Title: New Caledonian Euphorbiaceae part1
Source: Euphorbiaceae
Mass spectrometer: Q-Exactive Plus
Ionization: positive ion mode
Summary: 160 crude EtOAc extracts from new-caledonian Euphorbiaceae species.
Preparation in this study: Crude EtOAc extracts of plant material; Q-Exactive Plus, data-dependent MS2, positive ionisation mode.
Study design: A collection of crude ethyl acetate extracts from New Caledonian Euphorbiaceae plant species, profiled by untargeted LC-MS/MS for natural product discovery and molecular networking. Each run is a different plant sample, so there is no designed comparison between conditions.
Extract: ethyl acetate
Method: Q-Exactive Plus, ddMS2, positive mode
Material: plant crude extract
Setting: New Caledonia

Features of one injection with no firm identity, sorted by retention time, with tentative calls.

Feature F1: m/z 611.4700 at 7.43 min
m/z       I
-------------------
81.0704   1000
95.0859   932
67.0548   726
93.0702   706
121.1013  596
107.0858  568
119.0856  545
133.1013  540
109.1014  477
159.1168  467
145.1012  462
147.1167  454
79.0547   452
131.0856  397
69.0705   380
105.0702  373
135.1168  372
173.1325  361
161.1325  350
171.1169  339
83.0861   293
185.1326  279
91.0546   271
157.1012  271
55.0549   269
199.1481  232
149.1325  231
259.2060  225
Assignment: Small ions: 173.1325 C13H17+, 171.1169 C13H15+, 161.1325 C12H17+, 159.1168 C12H15+, 157.1012 C12H13+, 149.1325 C11H17+, 147.1167 C11H15+, 145.1012 C11H13+, 131.0856 C10H11+, 119.0856 C9H11+, 109.1014 C8H13+, 107.0858 C8H11+, 105.0702 C8H9+, 95.0859 C7H11+, 93.0702 C7H9+, 91.0546 C7H7+, 83.0861 C6H11+, 81.0704 C6H9+, 79.0547 C6H7+, 69.0705 C5H9+, 67.0548 C5H7+, 55.0549 C4H7+. Possible markers: 91.0546 (benzyl or tropylium). No formula scored well. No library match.

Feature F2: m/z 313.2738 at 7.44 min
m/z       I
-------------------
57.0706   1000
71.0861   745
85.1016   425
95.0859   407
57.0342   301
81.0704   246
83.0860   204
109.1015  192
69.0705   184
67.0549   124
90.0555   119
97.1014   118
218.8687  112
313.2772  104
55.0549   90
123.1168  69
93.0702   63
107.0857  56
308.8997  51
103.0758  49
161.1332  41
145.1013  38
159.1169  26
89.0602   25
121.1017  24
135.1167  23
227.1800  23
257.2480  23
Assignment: Small ions: 123.1168 C9H15+, 109.1015 C8H13+, 107.0857 C8H11+, 97.1014 C7H13+, 95.0859 C7H11+, 93.0702 C7H9+, 90.0555 C3H8NO2+, 85.1016 C6H13+, 83.0860 C6H11+, 81.0704 C6H9+, 71.0861 C5H11+, 69.0705 C5H9+, 67.0549 C5H7+, 55.0549 C4H7+. No formula scored well. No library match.

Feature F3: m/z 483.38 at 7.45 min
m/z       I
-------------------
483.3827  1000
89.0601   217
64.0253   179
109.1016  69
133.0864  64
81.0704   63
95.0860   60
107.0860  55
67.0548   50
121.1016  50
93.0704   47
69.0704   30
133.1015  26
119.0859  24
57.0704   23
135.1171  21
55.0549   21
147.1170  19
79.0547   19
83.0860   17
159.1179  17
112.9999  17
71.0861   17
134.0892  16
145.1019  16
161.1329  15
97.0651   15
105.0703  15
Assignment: Small ions: 161.1329 C12H17+, 147.1170 C11H15+, 145.1019 C11H13+, 119.0859 C9H11+, 109.1016 C8H13+, 107.0860 C8H11+, 105.0703 C8H9+, 97.0651 C6H9O+, 95.0860 C7H11+, 93.0704 C7H9+, 89.0601 C4H9O2+, 83.0860 C6H11+, 81.0704 C6H9+, 79.0547 C6H7+, 71.0861 C5H11+, 69.0704 C5H9+, 67.0548 C5H7+, 57.0704 C4H9+, 55.0549 C4H7+. Possible markers: 89.0601 (polyethylene glycol unit). No formula scored well. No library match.

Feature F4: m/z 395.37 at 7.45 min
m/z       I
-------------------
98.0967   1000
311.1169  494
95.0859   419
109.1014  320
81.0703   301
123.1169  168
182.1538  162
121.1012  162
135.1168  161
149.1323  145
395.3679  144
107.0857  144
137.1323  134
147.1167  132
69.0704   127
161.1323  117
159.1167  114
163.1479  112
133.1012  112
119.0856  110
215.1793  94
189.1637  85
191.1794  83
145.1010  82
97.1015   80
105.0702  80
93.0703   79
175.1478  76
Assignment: Small ions: 163.1479 C12H19+, 161.1323 C12H17+, 159.1167 C12H15+, 149.1323 C11H17+, 147.1167 C11H15+, 145.1010 C11H13+, 137.1323 C10H17+, 123.1169 C9H15+, 119.0856 C9H11+, 109.1014 C8H13+, 107.0857 C8H11+, 105.0702 C8H9+, 98.0967 C6H12N+, 97.1015 C7H13+, 95.0859 C7H11+, 93.0703 C7H9+, 81.0703 C6H9+, 69.0704 C5H9+. No formula scored well. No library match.

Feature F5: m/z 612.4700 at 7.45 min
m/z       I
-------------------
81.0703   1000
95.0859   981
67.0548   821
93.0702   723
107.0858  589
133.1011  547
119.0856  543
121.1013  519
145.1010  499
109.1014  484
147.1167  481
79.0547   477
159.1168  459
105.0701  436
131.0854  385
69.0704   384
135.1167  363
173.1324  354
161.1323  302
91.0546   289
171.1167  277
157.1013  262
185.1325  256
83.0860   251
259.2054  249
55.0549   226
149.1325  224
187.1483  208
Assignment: Composition C39H63O5+; not identified further. The selected precursor is its M+1 isotope peak. Confidence 0.97.

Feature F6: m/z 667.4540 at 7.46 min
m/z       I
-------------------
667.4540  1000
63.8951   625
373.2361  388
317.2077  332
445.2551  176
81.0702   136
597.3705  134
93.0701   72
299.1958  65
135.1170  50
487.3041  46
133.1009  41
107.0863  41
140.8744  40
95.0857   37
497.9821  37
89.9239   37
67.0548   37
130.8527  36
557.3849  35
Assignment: Small ions: 95.0857 C7H11+, 93.0701 C7H9+, 81.0702 C6H9+, 67.0548 C5H7+. No formula scored well. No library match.

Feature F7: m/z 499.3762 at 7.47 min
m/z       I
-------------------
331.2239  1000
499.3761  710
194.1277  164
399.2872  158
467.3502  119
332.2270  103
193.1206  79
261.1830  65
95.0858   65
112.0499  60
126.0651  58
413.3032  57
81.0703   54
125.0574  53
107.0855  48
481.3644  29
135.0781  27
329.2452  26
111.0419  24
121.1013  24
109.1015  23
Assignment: Small ions: 95.0858 C7H11+, 81.0703 C6H9+. No formula scored well. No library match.

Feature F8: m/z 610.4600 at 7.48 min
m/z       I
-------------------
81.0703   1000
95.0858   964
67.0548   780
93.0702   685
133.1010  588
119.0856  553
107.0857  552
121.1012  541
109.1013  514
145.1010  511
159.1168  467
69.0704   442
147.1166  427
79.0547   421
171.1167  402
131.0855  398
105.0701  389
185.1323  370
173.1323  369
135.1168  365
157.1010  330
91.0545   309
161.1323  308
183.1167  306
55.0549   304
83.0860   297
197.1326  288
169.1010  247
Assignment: Small ions: 173.1323 C13H17+, 171.1167 C13H15+, 169.1010 C13H13+, 161.1323 C12H17+, 159.1168 C12H15+, 157.1010 C12H13+, 147.1166 C11H15+, 145.1010 C11H13+, 131.0855 C10H11+, 119.0856 C9H11+, 109.1013 C8H13+, 107.0857 C8H11+, 105.0701 C8H9+, 95.0858 C7H11+, 93.0702 C7H9+, 91.0545 C7H7+, 83.0860 C6H11+, 81.0703 C6H9+, 79.0547 C6H7+, 69.0704 C5H9+, 67.0548 C5H7+, 55.0549 C4H7+. Possible markers: 91.0545 (benzyl or tropylium). No formula scored well. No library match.

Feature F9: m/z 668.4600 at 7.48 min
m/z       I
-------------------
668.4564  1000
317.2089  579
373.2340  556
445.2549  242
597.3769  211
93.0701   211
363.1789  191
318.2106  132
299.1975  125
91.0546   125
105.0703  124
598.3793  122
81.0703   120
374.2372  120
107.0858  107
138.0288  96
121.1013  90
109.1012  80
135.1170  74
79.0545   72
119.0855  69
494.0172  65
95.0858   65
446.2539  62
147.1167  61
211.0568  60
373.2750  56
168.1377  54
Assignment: Small ions: 147.1167 C11H15+, 119.0855 C9H11+, 109.1012 C8H13+, 107.0858 C8H11+, 105.0703 C8H9+, 95.0858 C7H11+, 93.0701 C7H9+, 91.0546 C7H7+, 81.0703 C6H9+, 79.0545 C6H7+. Possible markers: 91.0546 (benzyl or tropylium). No formula scored well. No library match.

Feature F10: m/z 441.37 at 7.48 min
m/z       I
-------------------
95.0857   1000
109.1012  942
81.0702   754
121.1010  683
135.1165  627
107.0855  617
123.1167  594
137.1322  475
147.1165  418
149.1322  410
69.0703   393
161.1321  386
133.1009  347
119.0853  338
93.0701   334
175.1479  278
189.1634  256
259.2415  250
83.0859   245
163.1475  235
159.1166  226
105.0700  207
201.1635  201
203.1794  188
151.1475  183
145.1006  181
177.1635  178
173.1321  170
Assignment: Small ions: 173.1321 C13H17+, 161.1321 C12H17+, 159.1166 C12H15+, 149.1322 C11H17+, 147.1165 C11H15+, 137.1322 C10H17+, 123.1167 C9H15+, 119.0853 C9H11+, 109.1012 C8H13+, 107.0855 C8H11+, 105.0700 C8H9+, 95.0857 C7H11+, 93.0701 C7H9+, 83.0859 C6H11+, 81.0702 C6H9+, 69.0703 C5H9+. No formula scored well. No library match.

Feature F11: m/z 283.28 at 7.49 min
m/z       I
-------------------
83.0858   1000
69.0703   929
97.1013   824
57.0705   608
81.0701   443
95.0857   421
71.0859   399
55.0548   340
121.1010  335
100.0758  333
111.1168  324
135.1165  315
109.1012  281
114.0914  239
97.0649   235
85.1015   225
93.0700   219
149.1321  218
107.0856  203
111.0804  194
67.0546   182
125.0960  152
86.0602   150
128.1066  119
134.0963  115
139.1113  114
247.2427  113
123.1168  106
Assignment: Small ions: 83.0858 C6H11+, 81.0701 C6H9+, 71.0859 C5H11+, 69.0703 C5H9+, 67.0546 C5H7+, 57.0705 C4H9+, 55.0548 C4H7+. No formula scored well. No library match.

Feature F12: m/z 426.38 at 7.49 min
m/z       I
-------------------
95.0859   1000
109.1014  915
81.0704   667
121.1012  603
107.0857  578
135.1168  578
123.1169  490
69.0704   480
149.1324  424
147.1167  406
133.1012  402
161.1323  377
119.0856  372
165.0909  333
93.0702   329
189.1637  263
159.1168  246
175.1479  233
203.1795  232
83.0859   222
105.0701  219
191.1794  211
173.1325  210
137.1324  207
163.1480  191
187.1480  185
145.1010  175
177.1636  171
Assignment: Small ions: 173.1325 C13H17+, 163.1480 C12H19+, 161.1323 C12H17+, 159.1168 C12H15+, 149.1324 C11H17+, 147.1167 C11H15+, 145.1010 C11H13+, 137.1324 C10H17+, 123.1169 C9H15+, 119.0856 C9H11+, 109.1014 C8H13+, 107.0857 C8H11+, 105.0701 C8H9+, 95.0859 C7H11+, 93.0702 C7H9+, 83.0859 C6H11+, 81.0704 C6H9+, 69.0704 C5H9+. No formula scored well. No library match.

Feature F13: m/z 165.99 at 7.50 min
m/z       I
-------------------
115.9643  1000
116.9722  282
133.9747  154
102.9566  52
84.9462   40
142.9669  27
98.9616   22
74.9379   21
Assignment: Likely inorganic or metal-containing ion. Confidence 0.80.

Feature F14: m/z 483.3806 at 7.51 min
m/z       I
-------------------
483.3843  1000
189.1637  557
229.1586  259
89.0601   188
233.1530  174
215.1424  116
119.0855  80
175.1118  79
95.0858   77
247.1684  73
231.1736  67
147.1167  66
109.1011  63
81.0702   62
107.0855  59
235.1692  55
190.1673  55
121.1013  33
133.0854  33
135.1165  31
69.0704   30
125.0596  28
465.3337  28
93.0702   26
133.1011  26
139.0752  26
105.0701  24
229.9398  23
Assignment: Small ions: 147.1167 C11H15+, 125.0596 C7H9O2+, 119.0855 C9H11+, 109.1011 C8H13+, 107.0855 C8H11+, 95.0858 C7H11+, 89.0601 C4H9O2+, 81.0702 C6H9+, 69.0704 C5H9+. Possible markers: 89.0601 (polyethylene glycol unit). No formula scored well. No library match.

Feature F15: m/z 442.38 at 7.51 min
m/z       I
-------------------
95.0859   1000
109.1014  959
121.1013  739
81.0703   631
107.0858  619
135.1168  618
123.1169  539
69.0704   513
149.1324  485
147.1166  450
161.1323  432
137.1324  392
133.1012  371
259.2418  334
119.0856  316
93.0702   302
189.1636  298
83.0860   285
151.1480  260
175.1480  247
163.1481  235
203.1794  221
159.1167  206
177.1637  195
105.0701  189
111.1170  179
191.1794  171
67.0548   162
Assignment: Small ions: 163.1481 C12H19+, 161.1323 C12H17+, 159.1167 C12H15+, 151.1480 C11H19+, 149.1324 C11H17+, 147.1166 C11H15+, 137.1324 C10H17+, 123.1169 C9H15+, 119.0856 C9H11+, 111.1170 C8H15+, 109.1014 C8H13+, 107.0858 C8H11+, 105.0701 C8H9+, 95.0859 C7H11+, 93.0702 C7H9+, 83.0860 C6H11+, 81.0703 C6H9+, 69.0704 C5H9+, 67.0548 C5H7+. No formula scored well. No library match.
